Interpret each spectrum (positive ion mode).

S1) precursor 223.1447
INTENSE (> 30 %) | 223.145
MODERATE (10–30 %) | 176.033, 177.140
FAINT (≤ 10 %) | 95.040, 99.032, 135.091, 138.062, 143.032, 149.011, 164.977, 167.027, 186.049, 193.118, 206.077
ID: Neutral losses: CH2O2 to 177.140. Peaks explained: 177.140 C11H17N2+, 135.091 C8H11N2+. Best ion formula, uncertain: C12H19N2O2+. RT 230 s.

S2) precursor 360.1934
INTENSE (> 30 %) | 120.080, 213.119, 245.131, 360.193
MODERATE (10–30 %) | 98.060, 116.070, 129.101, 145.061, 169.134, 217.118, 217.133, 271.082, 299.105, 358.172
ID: By mass alone: 116.070 C5H10NO2+. RT 230 s.

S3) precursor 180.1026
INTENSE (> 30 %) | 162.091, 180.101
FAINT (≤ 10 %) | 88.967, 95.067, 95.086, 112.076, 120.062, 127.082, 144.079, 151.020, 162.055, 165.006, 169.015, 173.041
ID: Neutral losses: H2O to 162.091. Fragments: 162.091 C10H12NO+, 112.076 C6H10NO+, 95.086 C7H11+. Ion C10H14NO2+, likely [M+H]+ of C10H13NO2; structure open. RT 231 s.

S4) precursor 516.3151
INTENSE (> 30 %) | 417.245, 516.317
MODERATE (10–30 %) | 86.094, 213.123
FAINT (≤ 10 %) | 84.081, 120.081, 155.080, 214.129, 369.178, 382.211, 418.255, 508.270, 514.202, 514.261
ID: By mass alone: 120.081 C8H10N+, 84.081 C5H10N+. RT 232 s.

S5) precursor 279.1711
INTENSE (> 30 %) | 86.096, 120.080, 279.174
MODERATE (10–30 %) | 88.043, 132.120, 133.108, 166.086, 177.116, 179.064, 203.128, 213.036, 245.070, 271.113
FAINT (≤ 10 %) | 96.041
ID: By mass alone: 86.096 C5H12N+. Tentative formulas, best first: C15H23N2O3+ 0.36. RT 233 s.

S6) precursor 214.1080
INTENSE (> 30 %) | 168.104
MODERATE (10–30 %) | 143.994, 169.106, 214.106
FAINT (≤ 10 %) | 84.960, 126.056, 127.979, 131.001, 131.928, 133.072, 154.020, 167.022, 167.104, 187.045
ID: Ion formula C10H16NO4+; adduct and structure open. RT 236 s.

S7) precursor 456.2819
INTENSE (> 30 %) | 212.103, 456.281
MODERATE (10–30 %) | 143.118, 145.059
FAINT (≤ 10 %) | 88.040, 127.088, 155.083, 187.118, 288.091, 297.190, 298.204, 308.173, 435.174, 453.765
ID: Assigned ions: 308.173 C14H22N5O3+, 212.103 C9H14N3O3+, 187.118 C7H15N4O2+, 143.118 C7H15N2O+, 127.088 C6H11N2O+, 88.040 C3H6NO2+. Best ion formula, uncertain: C21H38N5O6+. Confidence 0.57. RT 241 s.

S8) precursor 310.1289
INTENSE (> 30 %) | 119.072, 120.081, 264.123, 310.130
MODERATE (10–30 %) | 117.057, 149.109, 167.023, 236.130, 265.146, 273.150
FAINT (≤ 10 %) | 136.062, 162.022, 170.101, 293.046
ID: Neutral losses: CH2O2 to 264.123, C2H2O3 to 236.130. Best ion formula, uncertain: C15H20NO6+. Confidence 0.80. RT 242 s.

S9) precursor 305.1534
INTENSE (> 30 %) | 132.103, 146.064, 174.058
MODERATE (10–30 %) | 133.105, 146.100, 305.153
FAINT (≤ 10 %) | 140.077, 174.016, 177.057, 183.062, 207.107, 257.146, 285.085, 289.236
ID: Ion C13H25N2O4S+, likely [M+H]+ of C13H24N2O4S; structure open. Likely class: Carboxylic acids and derivatives. Confidence 0.79. RT 261 s.
Possible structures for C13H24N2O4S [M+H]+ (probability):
  N-acetyl-methionyl-leucine, CSCCC(NC(C)=O)C(=O)NC(CC(C)C)C(=O)O (0.15)
  N-acetyl-methionyl-isoleucine, CCC(C)C(NC(=O)C(CCSC)NC(C)=O)C(=O)O (0.09)
  other (0.76)

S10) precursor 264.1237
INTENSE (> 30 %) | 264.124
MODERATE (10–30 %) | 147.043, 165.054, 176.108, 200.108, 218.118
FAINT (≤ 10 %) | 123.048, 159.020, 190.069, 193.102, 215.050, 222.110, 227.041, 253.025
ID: Neutral losses: CH2O2 to 218.118, CH2O2 + H2O to 200.108. Ion C14H18NO4+, likely [M+H]+ of C14H17NO4; structure open. RT 262 s.

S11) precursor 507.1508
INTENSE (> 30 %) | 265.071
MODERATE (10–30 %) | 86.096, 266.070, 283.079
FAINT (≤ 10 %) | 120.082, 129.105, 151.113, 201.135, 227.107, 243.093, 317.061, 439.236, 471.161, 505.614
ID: By mass alone: 151.113 C10H15O+, 86.096 C5H12N+. RT 264 s.

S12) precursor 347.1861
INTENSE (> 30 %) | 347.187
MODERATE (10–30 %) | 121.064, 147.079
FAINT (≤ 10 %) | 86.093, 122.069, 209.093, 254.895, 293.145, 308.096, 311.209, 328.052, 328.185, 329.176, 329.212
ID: Neutral losses: H2O to 329.176. Assigned ions: 329.176 C20H25O4+, 121.064 C8H9O+. Ion C20H27O5+, likely [M+H]+ of C20H26O5; structure open. RT 271 s.

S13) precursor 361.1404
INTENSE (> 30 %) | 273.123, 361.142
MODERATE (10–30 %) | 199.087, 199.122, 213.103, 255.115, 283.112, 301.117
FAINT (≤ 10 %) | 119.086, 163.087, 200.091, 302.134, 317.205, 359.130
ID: Neutral losses: C6H10O5 to 199.087. By mass alone: 119.086 C9H11+. Tentative formulas, best first: C18H21N2O6+ 0.37. RT 273 s.

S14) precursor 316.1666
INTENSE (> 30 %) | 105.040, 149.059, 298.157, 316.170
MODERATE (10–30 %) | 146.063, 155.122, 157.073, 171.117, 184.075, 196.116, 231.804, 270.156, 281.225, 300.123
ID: Neutral losses: H2O to 298.157. By mass alone: 171.117 C13H15+. RT 276 s.

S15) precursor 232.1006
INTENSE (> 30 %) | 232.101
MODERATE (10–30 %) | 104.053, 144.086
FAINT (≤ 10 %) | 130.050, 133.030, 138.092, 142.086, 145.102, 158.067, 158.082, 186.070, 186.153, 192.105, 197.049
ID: Best ion formula, uncertain: C10H18NO3S+. A better scan would help confirm this. Confidence 0.72. RT 278 s.

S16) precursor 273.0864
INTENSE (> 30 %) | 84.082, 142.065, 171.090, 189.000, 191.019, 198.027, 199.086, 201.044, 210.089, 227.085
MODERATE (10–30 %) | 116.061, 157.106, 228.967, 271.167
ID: Neutral losses: C2H2O3 to 199.086. By mass alone: 142.065 C10H8N+, 84.082 C5H10N+. RT 279 s.

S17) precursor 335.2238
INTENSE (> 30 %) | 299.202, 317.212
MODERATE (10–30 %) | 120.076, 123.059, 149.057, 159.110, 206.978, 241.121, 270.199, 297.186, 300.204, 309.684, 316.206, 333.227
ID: Neutral losses: H2O to 317.212, 2 H2O to 299.202. Assigned ions: 317.212 C20H29O3+, 299.202 C20H27O2+. Ion C20H31O4+, likely [M+H]+ of C20H30O4; structure open. Much of the strong signal is not assigned to this ion. RT 282 s.

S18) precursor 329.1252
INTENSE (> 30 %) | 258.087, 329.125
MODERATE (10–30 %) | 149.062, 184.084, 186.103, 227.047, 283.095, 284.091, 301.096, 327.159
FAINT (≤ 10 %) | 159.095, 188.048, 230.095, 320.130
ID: Neutral losses: C6H12O6 to 149.062. RT 285 s.

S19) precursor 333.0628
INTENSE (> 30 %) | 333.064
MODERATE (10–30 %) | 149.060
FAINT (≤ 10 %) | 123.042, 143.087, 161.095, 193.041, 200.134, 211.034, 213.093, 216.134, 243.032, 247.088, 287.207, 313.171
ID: Likely Sulfadimethoxine, COc1cc(NS(=O)(=O)c2ccc(N)cc2)nc(OC)n1 (C12H14N4O4S, [M+Na]+). Likely class: Benzene and substituted derivatives. This ion alone may not settle the call. Confidence 0.74. RT 290 s.

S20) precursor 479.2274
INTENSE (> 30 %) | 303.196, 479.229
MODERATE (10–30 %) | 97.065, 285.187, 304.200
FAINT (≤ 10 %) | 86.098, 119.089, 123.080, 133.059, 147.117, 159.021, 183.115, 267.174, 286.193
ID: Neutral losses: C6H8O6 to 303.196. Ion C25H35O9+, likely [M+H]+ of C25H34O9; structure open. Confidence 0.80. RT 291 s.
Possible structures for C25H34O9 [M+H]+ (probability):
  4-Hadg, CC12CCC3C(CCC4=C(OC5OC(C(=O)O)C(O)C(O)C5O)C(=O)CCC43C)C1CCC2=O (0.21)
  other (0.79)

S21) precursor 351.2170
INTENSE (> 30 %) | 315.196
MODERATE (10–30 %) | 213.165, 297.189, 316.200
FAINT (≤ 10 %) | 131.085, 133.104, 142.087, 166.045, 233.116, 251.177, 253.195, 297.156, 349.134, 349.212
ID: Neutral losses: 2 H2O to 315.196. Ion C20H31O5+, likely [M+H]+ of C20H30O5; structure open. Confidence 0.81. RT 294 s.

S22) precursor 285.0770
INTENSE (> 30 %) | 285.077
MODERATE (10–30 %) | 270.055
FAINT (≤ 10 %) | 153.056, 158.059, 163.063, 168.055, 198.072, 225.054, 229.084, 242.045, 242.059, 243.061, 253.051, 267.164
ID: Neutral losses: CH4O to 253.051. Ion C16H13O5+, likely [M+H]+ of C16H12O5; structure open. RT 300 s.

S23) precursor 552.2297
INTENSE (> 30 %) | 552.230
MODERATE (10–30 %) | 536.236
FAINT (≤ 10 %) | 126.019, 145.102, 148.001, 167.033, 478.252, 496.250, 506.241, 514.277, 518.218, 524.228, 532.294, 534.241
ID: By mass alone: 145.102 C11H13+, 126.019 C5H4NO3+. RT 318 s.

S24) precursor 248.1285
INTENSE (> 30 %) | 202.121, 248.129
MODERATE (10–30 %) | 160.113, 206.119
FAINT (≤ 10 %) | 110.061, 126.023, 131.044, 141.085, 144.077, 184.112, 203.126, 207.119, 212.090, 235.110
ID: Neutral losses: C2H2O to 206.119, CH2O2 + H2O to 184.112. Ion C14H18NO3+, likely [M+H]+ of C14H17NO3; structure open. A better scan would help confirm this. Confidence 0.77. RT 320 s.

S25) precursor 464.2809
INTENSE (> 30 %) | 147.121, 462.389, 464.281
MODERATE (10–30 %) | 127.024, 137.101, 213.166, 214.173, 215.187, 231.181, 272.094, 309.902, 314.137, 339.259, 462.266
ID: Best ion formula, uncertain: C26H42NO4S+. A better scan would help confirm this. RT 323 s.

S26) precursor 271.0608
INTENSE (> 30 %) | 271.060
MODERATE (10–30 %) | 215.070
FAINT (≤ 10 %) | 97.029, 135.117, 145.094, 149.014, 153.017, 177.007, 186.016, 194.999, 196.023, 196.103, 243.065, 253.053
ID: Neutral losses: CO to 243.065. Ion formula C15H11O5+; adduct and structure open. RT 328 s.

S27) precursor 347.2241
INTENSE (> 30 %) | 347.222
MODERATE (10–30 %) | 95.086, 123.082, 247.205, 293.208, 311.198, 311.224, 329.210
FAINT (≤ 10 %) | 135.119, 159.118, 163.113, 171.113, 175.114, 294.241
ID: Best ion formula, uncertain: C21H31O4+. A better scan would help confirm this. RT 346 s.

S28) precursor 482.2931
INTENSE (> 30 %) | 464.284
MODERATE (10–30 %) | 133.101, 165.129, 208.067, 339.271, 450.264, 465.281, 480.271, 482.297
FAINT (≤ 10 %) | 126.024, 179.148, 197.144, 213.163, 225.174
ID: Neutral losses: H2O to 464.284. By mass alone: 165.129 C11H17O+, 133.101 C10H13+. RT 353 s.

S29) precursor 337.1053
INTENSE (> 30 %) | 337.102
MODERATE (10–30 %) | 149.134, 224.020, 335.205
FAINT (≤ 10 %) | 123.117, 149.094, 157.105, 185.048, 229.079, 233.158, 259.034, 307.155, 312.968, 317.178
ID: By mass alone: 123.117 C9H15+. RT 360 s.

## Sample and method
Source: Mus musculus
Mass spectrometer: maXis
This injection: treatment: poly I:C, no Streptococcus; material: liver
Project: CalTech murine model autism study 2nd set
